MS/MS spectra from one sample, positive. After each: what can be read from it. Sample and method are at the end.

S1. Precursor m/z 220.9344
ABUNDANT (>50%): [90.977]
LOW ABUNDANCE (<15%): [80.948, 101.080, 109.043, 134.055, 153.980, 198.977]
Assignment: Likely inorganic or metal-containing ion. Confidence 0.65. RT 481 s.

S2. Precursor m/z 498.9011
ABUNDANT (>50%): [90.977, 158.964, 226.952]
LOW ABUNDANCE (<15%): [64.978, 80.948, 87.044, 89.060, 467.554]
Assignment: Likely salt cluster ion: C7H3O10F6Na6+. Confidence 0.96. RT 490 s.

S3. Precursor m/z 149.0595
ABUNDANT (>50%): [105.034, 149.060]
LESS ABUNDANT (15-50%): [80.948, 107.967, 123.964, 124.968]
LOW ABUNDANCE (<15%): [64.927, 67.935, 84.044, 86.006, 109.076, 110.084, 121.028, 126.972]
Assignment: Best ion formula, uncertain: C9H9O2+. RT 489 s.

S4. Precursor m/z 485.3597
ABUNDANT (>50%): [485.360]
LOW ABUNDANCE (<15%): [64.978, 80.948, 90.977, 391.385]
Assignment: Composition C29H50NaO4+; not identified further. This ion alone may not settle the call. RT 481 s.

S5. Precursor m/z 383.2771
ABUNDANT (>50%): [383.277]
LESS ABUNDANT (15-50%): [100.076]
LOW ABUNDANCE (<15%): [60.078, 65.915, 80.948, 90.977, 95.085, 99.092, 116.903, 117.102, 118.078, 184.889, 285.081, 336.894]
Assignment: Best ion formula, uncertain: C20H40NaO5+. This ion alone may not settle the call. RT 485 s.

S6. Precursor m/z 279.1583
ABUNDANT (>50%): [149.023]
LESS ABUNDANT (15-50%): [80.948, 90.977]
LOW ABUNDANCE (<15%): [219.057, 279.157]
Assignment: [M+H]+ of C16H22O4; a weak lead is Dibutyl phthalate, CCCCOC(=O)c1ccccc1C(=O)OCCCC or something close to it. Likely class: Benzene and substituted derivatives. This scan alone may not settle the call. Confidence 0.62. RT 488 s.
Peaks: 149.023 = C8H5O3+; 279.157 = C16H23O4+ (precursor)
Chance of each structure for C16H22O4 [M+H]+: 0.62 Dibutyl phthalate, CCCCOC(=O)c1ccccc1C(=O)OCCCC; 0.06 Diisobutyl phthalate, CC(C)COC(=O)c1ccccc1C(=O)OCC(C)C; 0.32 none of these

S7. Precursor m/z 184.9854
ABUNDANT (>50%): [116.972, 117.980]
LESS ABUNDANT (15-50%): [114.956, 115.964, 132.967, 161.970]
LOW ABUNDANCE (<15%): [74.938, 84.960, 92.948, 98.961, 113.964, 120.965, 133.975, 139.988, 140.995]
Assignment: Likely inorganic or metal-containing ion. Confidence 0.80. RT 491 s.

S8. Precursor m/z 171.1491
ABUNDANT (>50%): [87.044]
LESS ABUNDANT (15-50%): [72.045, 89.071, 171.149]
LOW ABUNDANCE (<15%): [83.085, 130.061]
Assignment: Likely formula C9H18N2O ([M+H]+, ion C9H19N2O+). Some main peaks are unassigned, so the spectrum may be mixed. RT 484 s.

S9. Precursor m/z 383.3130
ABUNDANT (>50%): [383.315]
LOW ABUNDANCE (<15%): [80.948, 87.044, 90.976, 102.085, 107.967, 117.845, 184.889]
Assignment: Composition C21H44NaO4+; not identified further. This ion alone may not settle the call. RT 490 s.

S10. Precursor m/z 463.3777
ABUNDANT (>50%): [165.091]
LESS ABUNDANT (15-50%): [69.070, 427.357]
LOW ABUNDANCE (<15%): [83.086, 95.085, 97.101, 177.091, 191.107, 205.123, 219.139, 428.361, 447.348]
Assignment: [M+H]+ of C29H50O4; a weak lead is Cc1c(C)c2c(c(C)c1O)CCC(C)(CCCC(C)CCCC(C)(O)CCCC(C)(C)O)O2 or something close to it. Likely class: Prenol lipids. Confidence 0.51. RT 480 s.
Peaks: 69.070 = C5H9+; 83.086 = C6H11+; 95.085 = C7H11+; 97.101 = C7H13+; 165.091 = C10H13O2+; 177.091 = C11H13O2+; 191.107 = C12H15O2+; 205.123 = C13H17O2+; 219.139 = C14H19O2+; 427.357 = C29H47O2+ (2 H2O lost); 447.348 = C28H47O4+ (CH4 lost)
Chance of each structure for C29H50O4 [M+H]+: 0.15 Cc1c(C)c2c(c(C)c1O)CCC(C)(CCCC(C)CCCC(C)(O)CCCC(C)(C)O)O2; 0.05 Cc1c(C)c2c(c(C)c1O)CCC(C)(CCCC(C)CC(O)CC(C)CCCC(C)(C)O)O2; 0.80 none of these

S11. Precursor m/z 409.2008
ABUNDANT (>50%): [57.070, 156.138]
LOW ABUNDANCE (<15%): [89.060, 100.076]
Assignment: [M+H]+ of C18H36N2O2S3; best candidate, uncertain: S-(dibutylcarbamoyldisulfanyl) N,N-dibutylcarbamothioate, CCCCN(CCCC)C(=O)SSSC(=O)N(CCCC)CCCC. Confidence 0.66. RT 482 s.
Peaks: 57.070 = C4H9+; 100.076 = C5H10NO+; 156.138 = C9H18NO+
Chance of each structure for C18H36N2O2S3 [M+H]+: 0.66 S-(dibutylcarbamoyldisulfanyl) N,N-dibutylcarbamothioate, CCCCN(CCCC)C(=O)SSSC(=O)N(CCCC)CCCC; 0.34 none of these

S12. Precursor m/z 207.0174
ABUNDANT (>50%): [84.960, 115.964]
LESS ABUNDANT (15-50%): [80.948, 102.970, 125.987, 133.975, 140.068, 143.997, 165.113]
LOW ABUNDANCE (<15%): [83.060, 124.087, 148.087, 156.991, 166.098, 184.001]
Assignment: Likely inorganic or metal-containing ion. This scan alone may not settle the call. Confidence 0.78. RT 486 s.

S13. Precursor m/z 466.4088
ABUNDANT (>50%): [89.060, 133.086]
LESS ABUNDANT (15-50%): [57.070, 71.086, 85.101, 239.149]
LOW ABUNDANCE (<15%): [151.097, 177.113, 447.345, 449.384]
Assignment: [M+NH4]+ of C25H52O6; a weak lead is CCCCCCCCCCCCCCCOCCOCCOCCOCCOCCO or something close to it. Likely class: Organooxygen compounds. Confidence 0.57. RT 488 s.
Peaks: 57.070 = C4H9+; 71.086 = C5H11+; 85.101 = C6H13+; 151.097 = C6H15O4+; 239.149 = C10H23O6+; 449.384 = C25H53O6+ (NH3 lost)
Chance of each structure for C25H52O6 [M+NH4]+: 0.57 CCCCCCCCCCCCCCCOCCOCCOCCOCCOCCO; 0.43 none of these

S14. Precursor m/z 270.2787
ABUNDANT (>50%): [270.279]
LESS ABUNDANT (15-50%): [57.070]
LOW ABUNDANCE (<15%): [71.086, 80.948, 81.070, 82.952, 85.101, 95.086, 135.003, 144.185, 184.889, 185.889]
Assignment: Best ion formula, uncertain: C17H36NO+. RT 490 s.

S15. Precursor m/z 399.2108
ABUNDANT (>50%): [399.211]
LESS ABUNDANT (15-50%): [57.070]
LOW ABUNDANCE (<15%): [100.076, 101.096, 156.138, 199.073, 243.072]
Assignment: Fragments with one fitting formula: 156.138 C9H18NO+, 100.076 C5H10NO+, 57.070 C4H9+. Formula: undetermined. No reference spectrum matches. RT 479 s.

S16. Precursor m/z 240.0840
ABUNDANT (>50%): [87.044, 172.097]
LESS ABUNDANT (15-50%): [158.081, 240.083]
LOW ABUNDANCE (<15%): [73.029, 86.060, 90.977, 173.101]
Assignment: Likely formula C9H15NO5 ([M+Na]+, ion C9H15NNaO5+). This ion alone may not settle the call. Confidence 0.77. RT 483 s.
Peaks: 73.029 = C3H5O2+; 86.060 = C4H8NO+; 87.044 = C4H7O2+; 158.081 = C7H12NO3+ (C2H3NaO2 lost); 172.097 = C8H14NO3+ (CHNaO2 lost); 240.083 = C9H15NNaO5+ (precursor)

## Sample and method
Organism or sample type: Mus musculus
Acquired on: Q Exactive
Preparation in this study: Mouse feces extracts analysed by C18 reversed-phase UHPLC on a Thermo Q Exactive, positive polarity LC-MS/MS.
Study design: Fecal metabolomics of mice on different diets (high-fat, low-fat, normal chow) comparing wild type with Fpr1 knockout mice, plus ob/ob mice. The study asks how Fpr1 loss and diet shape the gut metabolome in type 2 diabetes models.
Material: feces
Medium: high-fat diet
Study: SEED - Fpr1
Keywords: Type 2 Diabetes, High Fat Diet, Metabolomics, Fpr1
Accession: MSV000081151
